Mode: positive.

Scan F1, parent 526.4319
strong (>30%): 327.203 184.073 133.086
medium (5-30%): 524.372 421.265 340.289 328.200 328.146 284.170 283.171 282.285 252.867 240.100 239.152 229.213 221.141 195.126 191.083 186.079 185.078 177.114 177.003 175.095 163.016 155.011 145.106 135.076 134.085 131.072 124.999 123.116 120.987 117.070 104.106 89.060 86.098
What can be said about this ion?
By mass alone: 117.070 C9H9+, 104.106 C5H14NO+, 89.060 C4H9O2+. No formula scored well. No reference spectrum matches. Elutes at 4.9 min.

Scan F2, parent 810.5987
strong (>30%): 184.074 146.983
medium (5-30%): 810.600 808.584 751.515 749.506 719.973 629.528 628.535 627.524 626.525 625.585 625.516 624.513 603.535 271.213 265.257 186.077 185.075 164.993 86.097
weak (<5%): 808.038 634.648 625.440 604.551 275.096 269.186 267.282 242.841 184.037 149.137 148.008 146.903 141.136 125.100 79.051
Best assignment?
Probably PC 38:4, C46H84NO8P, as [M+H]+. Elutes at 5.7 min.
Peak formulas, by exact mass: 86.097 C5H12N+; 146.983 C4H4O4P+; 184.037 C4H11NO5P+; 184.074 C5H15NO4P+; 269.186 C12H30O4P+; 603.535 C39H71O4+; 624.513 C37H71NO4P+; 810.600 C46H85NO8P+ precursor

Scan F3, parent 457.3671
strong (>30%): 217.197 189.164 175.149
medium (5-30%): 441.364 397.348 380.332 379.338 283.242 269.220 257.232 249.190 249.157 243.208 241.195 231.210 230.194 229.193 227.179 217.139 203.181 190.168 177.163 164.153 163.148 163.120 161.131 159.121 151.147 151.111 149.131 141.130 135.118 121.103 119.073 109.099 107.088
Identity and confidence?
Likely formula C30H48O3 ([M+H]+, ion C30H49O3+). Elutes at 5.7 min.
Possible structures for C30H48O3 [M+H]+ (probability): Pyrocincholic acid methyl ester, COC(=O)C12CCC3=C(CCC4C3(C)CCC3C(C)(C)C(O)CCC43C)C1CC(C)(C)CC2 0.07; C=C(C)C1CCC2(C(=O)OC)CCC3(C)C(CCC4C5(C)CCC(O)C(C)C5CCC43C)C12 0.07; COC(=O)C12CCC(C)(C)CC1C1=CCC3C4(C)CCC(O)C(C)C4CCC3(C)C1(C)CC2 0.05; COC(=O)C12CCC(C)CC1C1=CCC3C4(C)CCC(O)C(C)(C)C4CCC3(C)C1(C)CC2 0.03; not listed 0.78
Peak formulas, by exact mass: 135.118 C10H15+; 149.131 C11H17+; 151.111 C10H15O+; 151.147 C11H19+; 163.148 C12H19+; 175.149 C13H19+; 177.163 C13H21+; 189.164 C14H21+; 217.197 C16H25+; 227.179 C17H23+; 231.210 C17H27+; 241.195 C18H25+; 283.242 C21H31+; 379.338 C28H43+; 397.348 C28H45O+

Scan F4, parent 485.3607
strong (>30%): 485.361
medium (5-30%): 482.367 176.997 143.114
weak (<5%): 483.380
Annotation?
Ion formula C29H50NaO4+; adduct and structure open. Another ion of the same compound would help confirm this. Elutes at 5.9 min.

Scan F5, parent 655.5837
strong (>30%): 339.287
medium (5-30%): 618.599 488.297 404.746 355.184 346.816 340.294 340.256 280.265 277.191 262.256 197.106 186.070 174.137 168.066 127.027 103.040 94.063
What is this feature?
Tentative composition C38H80NaO6+. A better scan would help confirm this. Elutes at 6.0 min.
Peak formulas, by exact mass: 103.040 C4H7O3+

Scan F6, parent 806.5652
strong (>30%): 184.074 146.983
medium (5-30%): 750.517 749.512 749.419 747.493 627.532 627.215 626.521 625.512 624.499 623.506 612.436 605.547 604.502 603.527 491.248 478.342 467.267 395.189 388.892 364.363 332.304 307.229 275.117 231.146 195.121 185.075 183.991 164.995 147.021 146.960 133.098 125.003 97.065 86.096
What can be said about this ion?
Likely formula C46H80NO8P ([M+H]+, ion C46H81NO8P+). Class: Glycerophospholipids. Elutes at 6.1 min.
Peak formulas, by exact mass: 86.096 C5H12N+; 97.065 C6H9O+; 146.983 C4H4O4P+; 147.021 C5H8O3P+; 164.995 C4H6O5P+; 605.547 C39H73O4+; 612.436 C34H63NO6P+; 627.532 C41H71O4+; 747.493 C43H72O8P+; 749.512 C43H74O8P+

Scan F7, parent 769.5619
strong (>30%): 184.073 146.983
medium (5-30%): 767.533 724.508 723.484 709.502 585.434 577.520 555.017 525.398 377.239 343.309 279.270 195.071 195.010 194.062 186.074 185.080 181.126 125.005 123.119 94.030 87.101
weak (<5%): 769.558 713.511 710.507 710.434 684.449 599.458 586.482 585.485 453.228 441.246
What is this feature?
Tentative composition C43H79NO8P+. Elutes at 6.3 min.

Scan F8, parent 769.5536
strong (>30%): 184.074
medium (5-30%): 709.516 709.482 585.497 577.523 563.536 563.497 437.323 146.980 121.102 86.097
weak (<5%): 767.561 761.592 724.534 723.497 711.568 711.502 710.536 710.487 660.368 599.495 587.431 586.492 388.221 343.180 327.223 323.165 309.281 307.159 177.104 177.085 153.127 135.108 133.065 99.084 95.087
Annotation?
Tentative composition C43H79NO8P+. Elutes at 6.3 min.

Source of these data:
Organism: Mus musculus
MS platform: impact
Study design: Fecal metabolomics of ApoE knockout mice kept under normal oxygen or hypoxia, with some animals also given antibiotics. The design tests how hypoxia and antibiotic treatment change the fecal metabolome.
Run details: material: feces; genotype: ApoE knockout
Data set: ApoE-Knockout Mice Hypoxia Antibiotics
Keywords: Fecal, Mouse, Hypoxia
